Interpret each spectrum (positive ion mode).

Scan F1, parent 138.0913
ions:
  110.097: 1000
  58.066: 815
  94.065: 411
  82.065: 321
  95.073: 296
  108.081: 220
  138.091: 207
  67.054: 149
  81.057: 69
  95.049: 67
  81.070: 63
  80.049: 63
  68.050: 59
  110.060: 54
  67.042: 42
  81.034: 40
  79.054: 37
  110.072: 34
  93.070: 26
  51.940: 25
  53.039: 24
Fragments with one fitting formula: 110.060 C6H8NO+, 108.081 C7H10N+, 95.049 C6H7O+, 94.065 C6H8N+, 82.065 C5H8N+, 81.070 C6H9+, 80.049 C5H6N+, 68.050 C4H6N+, 67.054 C5H7+. Formula: undetermined. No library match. Elutes at 4.6 min.

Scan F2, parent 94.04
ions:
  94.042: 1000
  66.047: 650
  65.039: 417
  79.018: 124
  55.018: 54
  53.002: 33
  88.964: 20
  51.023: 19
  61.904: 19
Fragments with one fitting formula: 79.018 C5H3O+, 65.039 C5H5+, 55.018 C3H3O+. Formula: undetermined. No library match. Elutes at 4.6 min.

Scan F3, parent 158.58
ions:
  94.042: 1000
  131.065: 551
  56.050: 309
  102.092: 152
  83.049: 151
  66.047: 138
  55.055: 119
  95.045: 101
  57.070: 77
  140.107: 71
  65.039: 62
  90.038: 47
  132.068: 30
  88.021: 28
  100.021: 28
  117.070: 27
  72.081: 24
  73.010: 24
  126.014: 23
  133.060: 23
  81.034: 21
Formula: undetermined. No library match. Elutes at 4.6 min.

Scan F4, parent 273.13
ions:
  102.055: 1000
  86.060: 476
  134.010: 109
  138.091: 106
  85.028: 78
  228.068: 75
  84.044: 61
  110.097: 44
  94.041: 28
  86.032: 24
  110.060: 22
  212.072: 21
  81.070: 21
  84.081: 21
Fragments with one fitting formula: 86.060 C4H8NO+. Formula: undetermined. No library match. Elutes at 4.7 min.

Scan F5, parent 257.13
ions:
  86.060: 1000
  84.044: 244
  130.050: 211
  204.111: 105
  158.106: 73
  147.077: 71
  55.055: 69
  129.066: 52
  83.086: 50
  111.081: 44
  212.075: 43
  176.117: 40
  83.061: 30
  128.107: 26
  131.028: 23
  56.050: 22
Fragments with one fitting formula: 86.060 C4H8NO+, 84.044 C4H6NO+, 83.086 C6H11+. Formula: undetermined. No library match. Elutes at 4.7 min.

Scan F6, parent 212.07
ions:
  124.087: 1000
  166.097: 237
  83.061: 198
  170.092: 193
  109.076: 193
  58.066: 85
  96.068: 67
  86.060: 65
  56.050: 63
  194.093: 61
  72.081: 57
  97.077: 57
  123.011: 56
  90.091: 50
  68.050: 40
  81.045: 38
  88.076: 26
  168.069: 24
Fragments with one fitting formula: 124.087 C6H10N3+, 109.076 C6H9N2+, 97.077 C5H9N2+, 86.060 C4H8NO+, 83.061 C4H7N2+, 72.081 C4H10N+, 58.066 C3H8N+, 56.050 C3H6N+. Formula: undetermined. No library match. Elutes at 4.8 min.

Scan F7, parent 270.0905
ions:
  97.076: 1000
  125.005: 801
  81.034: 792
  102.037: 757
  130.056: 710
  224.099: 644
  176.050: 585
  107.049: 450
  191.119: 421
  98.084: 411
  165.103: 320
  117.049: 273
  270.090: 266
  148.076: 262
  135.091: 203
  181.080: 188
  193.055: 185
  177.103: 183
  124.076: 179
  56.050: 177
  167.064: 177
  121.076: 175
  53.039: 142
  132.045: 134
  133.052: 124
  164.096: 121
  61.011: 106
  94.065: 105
Fragments with one fitting formula: 165.103 C9H13N2O+, 135.091 C8H11N2+, 121.076 C7H9N2+, 107.049 C7H7O+, 97.076 C5H9N2+, 94.065 C6H8N+, 81.034 C5H5O+, 56.050 C3H6N+, 53.039 C4H5+. Formula: undetermined. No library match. Elutes at 4.8 min.

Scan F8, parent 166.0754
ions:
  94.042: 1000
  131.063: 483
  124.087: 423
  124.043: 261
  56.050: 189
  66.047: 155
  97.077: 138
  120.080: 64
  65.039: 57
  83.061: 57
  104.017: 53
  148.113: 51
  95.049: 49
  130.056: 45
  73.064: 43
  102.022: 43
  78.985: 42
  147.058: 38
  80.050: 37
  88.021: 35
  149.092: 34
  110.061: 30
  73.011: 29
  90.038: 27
Fragments with one fitting formula: 56.050 C3H6N+. Formula: undetermined. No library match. Elutes at 4.8 min.

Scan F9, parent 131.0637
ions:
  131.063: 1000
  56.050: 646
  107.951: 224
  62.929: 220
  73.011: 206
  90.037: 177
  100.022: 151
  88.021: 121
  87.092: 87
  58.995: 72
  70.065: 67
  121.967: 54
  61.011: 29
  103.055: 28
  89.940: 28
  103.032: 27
Fragments with one fitting formula: 70.065 C4H8N+, 56.050 C3H6N+. Formula: undetermined. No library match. Elutes at 4.8 min.

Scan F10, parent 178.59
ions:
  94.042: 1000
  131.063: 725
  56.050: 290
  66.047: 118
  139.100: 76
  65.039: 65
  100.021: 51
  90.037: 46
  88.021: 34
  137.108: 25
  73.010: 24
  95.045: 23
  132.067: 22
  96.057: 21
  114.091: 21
Formula: undetermined. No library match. Elutes at 4.9 min.

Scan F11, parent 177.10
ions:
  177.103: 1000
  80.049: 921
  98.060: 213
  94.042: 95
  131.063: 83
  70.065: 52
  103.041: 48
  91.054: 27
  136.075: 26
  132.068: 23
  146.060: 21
Fragments with one fitting formula: 98.060 C5H8NO+, 80.049 C5H6N+, 70.065 C4H8N+. Formula: undetermined. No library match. Elutes at 4.9 min.

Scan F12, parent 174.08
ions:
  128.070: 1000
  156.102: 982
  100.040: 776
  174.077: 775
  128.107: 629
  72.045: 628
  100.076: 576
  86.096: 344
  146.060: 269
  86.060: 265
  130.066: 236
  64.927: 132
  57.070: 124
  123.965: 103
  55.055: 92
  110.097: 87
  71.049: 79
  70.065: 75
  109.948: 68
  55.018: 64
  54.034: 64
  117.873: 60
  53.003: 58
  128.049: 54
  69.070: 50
Fragments with one fitting formula: 128.049 C9H6N+, 86.096 C5H12N+, 70.065 C4H8N+, 69.070 C5H9+, 57.070 C4H9+, 55.055 C4H7+, 54.034 C3H4N+. Formula: undetermined. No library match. Elutes at 4.9 min.

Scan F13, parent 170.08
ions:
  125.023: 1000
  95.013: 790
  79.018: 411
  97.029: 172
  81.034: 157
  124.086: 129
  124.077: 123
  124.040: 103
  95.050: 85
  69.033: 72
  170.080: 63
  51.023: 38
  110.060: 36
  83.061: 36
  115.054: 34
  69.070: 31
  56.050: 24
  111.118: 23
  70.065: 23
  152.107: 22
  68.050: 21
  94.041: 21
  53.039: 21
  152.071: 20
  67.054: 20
Fragments with one fitting formula: 124.040 C6H6NO2+, 97.029 C5H5O2+, 95.050 C6H7O+, 95.013 C5H3O2+, 81.034 C5H5O+, 79.018 C5H3O+, 69.033 C4H5O+. Formula: undetermined. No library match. Elutes at 4.9 min.

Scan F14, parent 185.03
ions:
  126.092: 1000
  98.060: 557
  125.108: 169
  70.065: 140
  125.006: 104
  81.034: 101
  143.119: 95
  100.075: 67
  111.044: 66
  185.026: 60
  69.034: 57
Formula: undetermined. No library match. Elutes at 4.9 min.

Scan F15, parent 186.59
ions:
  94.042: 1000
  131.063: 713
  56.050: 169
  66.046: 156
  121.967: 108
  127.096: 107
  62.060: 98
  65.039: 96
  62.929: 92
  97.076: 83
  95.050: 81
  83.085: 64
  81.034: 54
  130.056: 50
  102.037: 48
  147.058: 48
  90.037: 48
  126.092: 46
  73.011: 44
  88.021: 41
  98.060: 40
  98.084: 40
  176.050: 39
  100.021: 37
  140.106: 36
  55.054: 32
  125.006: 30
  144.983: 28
Formula: undetermined. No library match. Elutes at 4.9 min.

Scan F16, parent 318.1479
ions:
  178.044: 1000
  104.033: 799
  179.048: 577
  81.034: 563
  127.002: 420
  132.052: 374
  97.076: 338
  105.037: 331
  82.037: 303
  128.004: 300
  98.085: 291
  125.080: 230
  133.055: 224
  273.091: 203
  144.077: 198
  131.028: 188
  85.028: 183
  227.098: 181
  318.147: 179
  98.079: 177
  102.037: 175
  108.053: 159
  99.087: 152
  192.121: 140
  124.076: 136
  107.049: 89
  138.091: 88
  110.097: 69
Fragments with one fitting formula: 144.077 C5H10N3O2+, 138.091 C8H12NO+, 107.049 C7H7O+, 97.076 C5H9N2+, 81.034 C5H5O+. Formula: undetermined. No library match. Elutes at 5.0 min.

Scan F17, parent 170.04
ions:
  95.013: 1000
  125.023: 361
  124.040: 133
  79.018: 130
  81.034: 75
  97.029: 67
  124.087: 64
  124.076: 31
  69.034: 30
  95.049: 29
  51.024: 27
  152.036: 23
Fragments with one fitting formula: 97.029 C5H5O2+, 95.013 C5H3O2+, 81.034 C5H5O+, 79.018 C5H3O+. Formula: undetermined. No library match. Elutes at 5.0 min.

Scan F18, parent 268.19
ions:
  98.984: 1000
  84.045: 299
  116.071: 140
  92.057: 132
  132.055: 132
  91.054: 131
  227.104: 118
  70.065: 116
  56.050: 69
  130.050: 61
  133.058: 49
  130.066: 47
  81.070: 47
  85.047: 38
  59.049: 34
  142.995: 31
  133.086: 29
Fragments with one fitting formula: 130.050 C5H8NO3+, 116.071 C5H10NO2+, 91.054 C7H7+, 84.045 C4H6NO+, 70.065 C4H8N+, 56.050 C3H6N+. Formula: undetermined. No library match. Elutes at 5.0 min.

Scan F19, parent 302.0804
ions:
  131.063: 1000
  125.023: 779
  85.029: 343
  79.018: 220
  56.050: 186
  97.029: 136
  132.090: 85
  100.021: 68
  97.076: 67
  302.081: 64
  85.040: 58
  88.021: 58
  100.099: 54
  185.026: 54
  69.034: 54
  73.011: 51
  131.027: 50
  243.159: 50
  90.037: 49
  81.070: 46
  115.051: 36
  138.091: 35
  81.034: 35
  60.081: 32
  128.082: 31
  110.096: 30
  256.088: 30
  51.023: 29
Fragments with one fitting formula: 125.023 C6H5O3+, 97.076 C5H9N2+, 97.029 C5H5O2+, 85.040 C3H5N2O+, 85.029 C4H5O2+, 79.018 C5H3O+, 69.034 C4H5O+, 56.050 C3H6N+. Formula: undetermined. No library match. Elutes at 5.0 min.

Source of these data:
Source: Homo sapiens
Mass spectrometer: Q Exactive
Preparation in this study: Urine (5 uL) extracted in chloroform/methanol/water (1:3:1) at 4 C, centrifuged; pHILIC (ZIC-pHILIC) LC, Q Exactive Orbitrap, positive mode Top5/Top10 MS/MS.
Smoking: ExSmoker
Material: urine
Extract: chloroform/methanol/water (1:3:1)
Clinical group: resistant hypertension patients
Method: pHILIC, Q Exactive, positive mode MS/MS
Dataset: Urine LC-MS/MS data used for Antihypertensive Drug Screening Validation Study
